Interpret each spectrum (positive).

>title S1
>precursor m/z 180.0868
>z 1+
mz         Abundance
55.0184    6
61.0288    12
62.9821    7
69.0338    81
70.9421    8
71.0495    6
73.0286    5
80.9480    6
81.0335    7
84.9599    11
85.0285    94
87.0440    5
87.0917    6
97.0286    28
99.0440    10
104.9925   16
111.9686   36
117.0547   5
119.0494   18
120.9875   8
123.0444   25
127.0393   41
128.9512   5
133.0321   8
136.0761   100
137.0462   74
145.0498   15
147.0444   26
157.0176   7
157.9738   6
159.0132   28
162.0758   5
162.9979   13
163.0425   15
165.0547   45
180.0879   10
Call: Best ion formula, uncertain: C6H14NO5+. A better scan would help confirm this. Some main peaks are unassigned, so the spectrum may be mixed. Retention time: 0.3 min.

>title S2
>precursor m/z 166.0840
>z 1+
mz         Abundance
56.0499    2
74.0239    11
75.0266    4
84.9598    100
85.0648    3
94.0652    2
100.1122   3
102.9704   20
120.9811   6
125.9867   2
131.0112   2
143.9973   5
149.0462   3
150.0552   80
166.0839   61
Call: Composition C7H13NNaO2+; not identified further. Another ion of the same compound would help confirm this. Some main peaks are unassigned, so the spectrum may be mixed. Retention time: 0.3 min.

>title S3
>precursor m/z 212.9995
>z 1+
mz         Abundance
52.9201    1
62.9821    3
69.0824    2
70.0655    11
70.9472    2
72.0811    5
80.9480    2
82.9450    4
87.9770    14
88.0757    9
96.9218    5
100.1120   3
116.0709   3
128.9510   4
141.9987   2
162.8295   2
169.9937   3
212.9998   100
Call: Reads as inorganic or metal-containing ion. A better scan would help confirm this. Confidence 0.78. Retention time: 0.3 min.

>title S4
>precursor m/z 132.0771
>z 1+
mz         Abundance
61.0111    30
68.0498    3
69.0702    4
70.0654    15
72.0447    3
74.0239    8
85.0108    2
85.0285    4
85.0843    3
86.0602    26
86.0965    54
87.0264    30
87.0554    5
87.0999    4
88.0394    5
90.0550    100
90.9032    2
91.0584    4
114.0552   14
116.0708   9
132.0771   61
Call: [M+H]+ of C4H9N3O2; best candidate, uncertain: Creatine, CN(CC(=O)O)C(=N)N. Retention time: 0.3 min.

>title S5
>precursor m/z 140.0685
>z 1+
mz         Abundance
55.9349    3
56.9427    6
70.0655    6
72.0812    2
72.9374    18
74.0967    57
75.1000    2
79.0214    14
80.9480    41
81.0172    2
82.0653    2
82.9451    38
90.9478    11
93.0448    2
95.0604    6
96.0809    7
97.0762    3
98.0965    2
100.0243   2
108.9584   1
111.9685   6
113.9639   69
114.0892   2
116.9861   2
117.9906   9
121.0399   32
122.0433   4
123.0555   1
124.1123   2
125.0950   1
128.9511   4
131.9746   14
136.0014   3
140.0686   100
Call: Reads as inorganic or metal-containing ion. A better scan would help confirm this. Confidence 0.78. Retention time: 0.3 min.

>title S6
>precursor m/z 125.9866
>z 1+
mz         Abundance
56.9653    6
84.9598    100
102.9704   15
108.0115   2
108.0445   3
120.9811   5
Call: Probably not a sample metabolite as such: calcium adduct ion, CaC3H4NO2+. Confidence 0.65. Retention time: 0.3 min.

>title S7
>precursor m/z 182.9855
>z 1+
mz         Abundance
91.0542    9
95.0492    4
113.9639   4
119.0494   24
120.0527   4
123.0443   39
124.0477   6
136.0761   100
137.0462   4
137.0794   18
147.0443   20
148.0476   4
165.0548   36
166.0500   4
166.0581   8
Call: Probably not a sample metabolite as such: iron adduct ion, FeC5H7N2O2+. A better scan would help confirm this. Confidence 0.76. Retention time: 0.3 min.

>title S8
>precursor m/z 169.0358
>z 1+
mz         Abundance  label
55.0296    1
70.0403    1
96.0682    1
98.0350    3          C3H4N3O+ (loss of C2HNO2)
99.0189    1
105.0371   1
109.0650   1
109.0762   2
124.0872   11
125.1077   1
126.0301   12         C4H4N3O2+ (loss of HNCO)
127.0336   1
128.0194   1
141.0411   23         C4H5N4O2+ (loss of CO)
142.0442   1
144.0406   1
146.0302   1
150.0553   4
151.0480   7
152.0093   7
152.0320   4
152.0709   2
169.0358   100        C5H5N4O3+ (precursor)
Call: [M+H]+ of C5H4N4O3, probably Uric acid, O=c1[nH]c(=O)c2[nH]c(O)nc2[nH]1. Class: Imidazopyrimidines. Confidence 0.77. Retention time: 0.3 min.
Structure candidates for C5H4N4O3 [M+H]+, most likely first: Uric acid, O=c1[nH]c(=O)c2[nH]c(O)nc2[nH]1: 0.77; 2,4-dihydro-1H-pyrazolo[4,3-d]pyrimidine-3,5,7-trione, O=c1[nH]c(=O)c2[nH][nH]c(=O)c2[nH]1: 0.05; something else: 0.18

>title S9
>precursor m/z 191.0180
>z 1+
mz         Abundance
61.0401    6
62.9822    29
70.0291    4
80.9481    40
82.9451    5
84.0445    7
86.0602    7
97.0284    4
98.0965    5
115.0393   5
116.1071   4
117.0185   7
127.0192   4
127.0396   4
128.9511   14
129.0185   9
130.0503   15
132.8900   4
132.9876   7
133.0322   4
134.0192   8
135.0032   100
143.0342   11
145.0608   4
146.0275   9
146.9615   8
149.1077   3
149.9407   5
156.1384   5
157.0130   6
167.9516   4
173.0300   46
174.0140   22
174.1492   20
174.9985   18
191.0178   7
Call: Composition C5H4N4NaO3+; not identified further. Another ion of the same compound would help confirm this. Retention time: 0.3 min.

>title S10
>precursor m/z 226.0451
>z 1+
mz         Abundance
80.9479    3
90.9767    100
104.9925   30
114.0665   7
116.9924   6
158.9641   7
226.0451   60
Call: Reads as inorganic or metal-containing ion. Confidence 0.80. Retention time: 0.4 min.

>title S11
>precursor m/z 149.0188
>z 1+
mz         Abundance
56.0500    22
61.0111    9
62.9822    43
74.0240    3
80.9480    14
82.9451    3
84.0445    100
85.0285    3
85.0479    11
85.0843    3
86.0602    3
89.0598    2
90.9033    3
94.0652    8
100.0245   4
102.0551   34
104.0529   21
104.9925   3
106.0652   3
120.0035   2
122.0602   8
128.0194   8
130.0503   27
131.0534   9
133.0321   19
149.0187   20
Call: No confident formula. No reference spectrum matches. Retention time: 0.4 min.

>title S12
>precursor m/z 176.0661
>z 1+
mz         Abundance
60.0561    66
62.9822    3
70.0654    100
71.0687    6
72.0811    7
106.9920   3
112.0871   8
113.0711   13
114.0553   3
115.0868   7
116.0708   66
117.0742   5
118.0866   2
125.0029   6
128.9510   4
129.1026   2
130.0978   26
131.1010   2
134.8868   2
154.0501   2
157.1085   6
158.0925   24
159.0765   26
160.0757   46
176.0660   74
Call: Best ion formula, uncertain: C5H10N3O4+. A better scan would help confirm this. Retention time: 0.4 min.

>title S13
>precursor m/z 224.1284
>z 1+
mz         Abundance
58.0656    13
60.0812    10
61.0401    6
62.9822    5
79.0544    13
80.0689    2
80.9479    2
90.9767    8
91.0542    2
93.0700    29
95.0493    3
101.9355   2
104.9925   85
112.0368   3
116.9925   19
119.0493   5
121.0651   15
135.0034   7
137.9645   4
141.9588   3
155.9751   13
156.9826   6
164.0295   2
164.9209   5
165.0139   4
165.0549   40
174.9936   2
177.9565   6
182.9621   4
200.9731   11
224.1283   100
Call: Best ion formula, uncertain: C12H18NO3+. Retention time: 0.4 min.

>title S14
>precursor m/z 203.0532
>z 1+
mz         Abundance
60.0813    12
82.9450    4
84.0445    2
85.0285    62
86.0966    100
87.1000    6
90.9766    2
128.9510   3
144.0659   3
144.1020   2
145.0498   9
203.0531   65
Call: Fragments with one fitting formula: 85.0285 C4H5O2+. Commonly read as 85.0285 (the acylcarnitine marker), though other structures fit. No confident formula. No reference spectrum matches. Retention time: 0.4 min.

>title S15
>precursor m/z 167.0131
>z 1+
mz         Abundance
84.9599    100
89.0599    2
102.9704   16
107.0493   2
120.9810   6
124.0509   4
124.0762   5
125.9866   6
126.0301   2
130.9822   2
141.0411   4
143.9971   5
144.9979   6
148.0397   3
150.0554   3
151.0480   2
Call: Reads as inorganic or metal-containing ion. Confidence 0.80. Retention time: 0.4 min.

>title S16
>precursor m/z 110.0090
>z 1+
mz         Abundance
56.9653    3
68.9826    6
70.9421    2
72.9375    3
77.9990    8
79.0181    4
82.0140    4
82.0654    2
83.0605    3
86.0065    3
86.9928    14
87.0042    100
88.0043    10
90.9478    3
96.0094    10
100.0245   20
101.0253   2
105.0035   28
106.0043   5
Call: Probably not a sample metabolite as such: magnesium adduct ion, MgC3H4NO2+. Confidence 0.94. Retention time: 0.4 min.
